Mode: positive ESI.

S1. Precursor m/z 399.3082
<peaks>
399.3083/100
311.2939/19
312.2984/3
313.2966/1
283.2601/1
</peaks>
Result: [M+Na]+ of C21H44O5; a weak lead is 2-[2-[2-(2-tridecan-7-yloxyethoxy)ethoxy]ethoxy]ethanol, CCCCCCC(CCCCCC)OCCOCCOCCOCCO or something close to it. Likely class: Organooxygen compounds. Another ion of the same compound would help confirm this. Eluted at 9.0 min.
Peak formulas, by exact mass: 283.2601 C18H35O2+; 311.2939 C20H39O2+ (loss of CH5NaO3); 399.3083 precursor

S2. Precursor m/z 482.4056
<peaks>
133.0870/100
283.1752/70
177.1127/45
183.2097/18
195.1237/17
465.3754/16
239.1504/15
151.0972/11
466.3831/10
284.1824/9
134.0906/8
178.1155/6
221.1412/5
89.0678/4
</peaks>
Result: Likely formula C25H52O7 ([M+NH4]+, ion C25H56NO7+). Likely class: Organooxygen compounds. Eluted at 9.1 min.
Peak formulas, by exact mass: 151.0972 C6H15O4+; 183.2097 C13H27+; 195.1237 C8H19O5+; 239.1504 C10H23O6+; 283.1752 C12H27O7+; 465.3754 C25H53O7+ (loss of NH3)
Ranked candidates for C25H52O7 [M+NH4]+: CCCCCCCCCCCCCOCCOCCOCCOCCOCCOCCO (0.24); CCCCCCCCCCCC(C)OCCOCCOCCOCCOCCOCCO (in silico) (0.08); none of these (0.68)

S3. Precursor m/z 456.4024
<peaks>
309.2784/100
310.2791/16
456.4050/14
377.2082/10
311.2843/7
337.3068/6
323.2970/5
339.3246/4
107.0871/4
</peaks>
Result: Tentative formulas, best first: C27H54NO4+ (75% of fragment height). Assuming C27H54NO4+: fragment formulas: 339.3246 C22H43O2+, 337.3068 C22H41O2+, 323.2970 C21H39O2+, 309.2784 C20H37O2+, 107.0871 C8H11+. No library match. Eluted at 9.2 min.

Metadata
Study organism: Homo sapiens
Mass spectrometer: maXis
Material: child mattress dust
Health: asthma
Study: Mattress Dust
Keywords: asthma
